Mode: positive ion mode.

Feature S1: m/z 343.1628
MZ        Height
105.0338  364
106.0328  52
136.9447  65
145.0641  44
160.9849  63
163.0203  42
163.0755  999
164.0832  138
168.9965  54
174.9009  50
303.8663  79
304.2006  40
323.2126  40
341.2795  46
Ion formula probably C19H23N2O4+. A better scan would help confirm this. Observed at 747 s.
Peak assignments: 105.0338 C7H5O+; 145.0641 C10H9O+; 163.0755 C10H11O2+; 164.0832 C10H12O2+•

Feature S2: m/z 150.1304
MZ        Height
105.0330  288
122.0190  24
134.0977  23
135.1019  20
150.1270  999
Ion formula probably C10H16N+. Observed at 747 s.

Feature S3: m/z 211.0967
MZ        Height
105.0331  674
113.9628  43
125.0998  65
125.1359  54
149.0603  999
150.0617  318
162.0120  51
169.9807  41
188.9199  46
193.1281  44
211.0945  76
Likely 2-(2-Hydroxyethoxy)ethyl benzoate, O=C(OCCOCCO)c1ccccc1 (C11H14O4, [M+H]+). A better scan would help confirm this. Observed at 734 s.
Possible structures for C11H14O4 [M+H]+ (probability): 2-(2-Hydroxyethoxy)ethyl benzoate, O=C(OCCOCCO)c1ccccc1: 73%; something else: 27%
Peak assignments: 105.0331 C7H5O+ benzoyl; 149.0603 C9H9O2+ (C2H6O2 lost); 211.0945 C11H15O4+ precursor

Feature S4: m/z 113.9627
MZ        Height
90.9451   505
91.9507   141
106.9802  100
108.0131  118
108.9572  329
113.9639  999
Likely inorganic or metal-containing ion. Observed at 739 s.

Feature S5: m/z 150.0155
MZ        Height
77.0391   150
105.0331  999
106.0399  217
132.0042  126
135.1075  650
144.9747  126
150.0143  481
Losses from the precursor: H2O to 132.0042. By mass alone: 77.0391 C6H5+. Observed at 751 s.

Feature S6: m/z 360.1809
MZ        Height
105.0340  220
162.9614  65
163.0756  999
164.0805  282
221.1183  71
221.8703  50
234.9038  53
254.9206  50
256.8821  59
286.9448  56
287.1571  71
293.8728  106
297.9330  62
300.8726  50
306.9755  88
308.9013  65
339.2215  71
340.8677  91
Likely Di(propylene glycol) dibenzoate, CC(COCC(C)OC(=O)c1ccccc1)OC(=O)c1ccccc1 or a close isomer (C20H22O5, [M+NH4]+). A better scan would help confirm this. Observed at 752 s.
Possible structures for C20H22O5 [M+NH4]+ (probability): Di(propylene glycol) dibenzoate, CC(COCC(C)OC(=O)c1ccccc1)OC(=O)c1ccccc1: 46%; 2-(2-benzoyloxypropoxy)propyl benzoate, CC(COC(=O)c1ccccc1)OCC(C)OC(=O)c1ccccc1: 19%; 2-(1-benzoyloxypropan-2-yloxy)propyl benzoate, CC(COC(=O)c1ccccc1)OC(C)COC(=O)c1ccccc1: 9%; 3-(3-benzoyloxypropoxy)propyl benzoate, O=C(OCCCOCCCOC(=O)c1ccccc1)c1ccccc1: 8%; something else: 18%
Peak assignments: 105.0340 C7H5O+; 163.0756 C10H11O2+

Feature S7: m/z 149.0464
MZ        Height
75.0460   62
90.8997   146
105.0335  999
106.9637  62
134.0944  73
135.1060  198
Ion formula probably C6H5N4O+. A better scan would help confirm this. Observed at 739 s.

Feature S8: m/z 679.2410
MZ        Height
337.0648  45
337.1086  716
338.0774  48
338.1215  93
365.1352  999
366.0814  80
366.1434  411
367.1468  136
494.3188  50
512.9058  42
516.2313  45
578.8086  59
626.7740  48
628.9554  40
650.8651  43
Ion C35H35N8O5S+, likely [M+H]+ of C35H34N8O5S; structure open. A better scan would help confirm this. Observed at 747 s.
Possible structures for C35H34N8O5S [M+H]+ (probability): [C-]#[N+]C(=Cc1cc2c(s1)-c1ccc(N(C)CCOC(=O)NCc3ccc(COc4nc(N)nc5nc[nH]c45)cc3)cc1C2(C)C)C(=O)OC: 21%; COC(=O)C(C#N)=Cc1cc2c(s1)-c1ccc(N(C)CCOC(=O)NCc3ccc(COc4nc(N)nc5nc[nH]c45)cc3)cc1C2(C)C: 9%; something else: 70%
Peak assignments: 366.1434 C20H20N3O4+

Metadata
Source: Homo sapiens
MS platform: maXis
Study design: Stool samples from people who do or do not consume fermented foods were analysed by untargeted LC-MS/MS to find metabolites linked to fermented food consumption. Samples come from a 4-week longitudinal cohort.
Material: feces
Project: Danone fermentation study
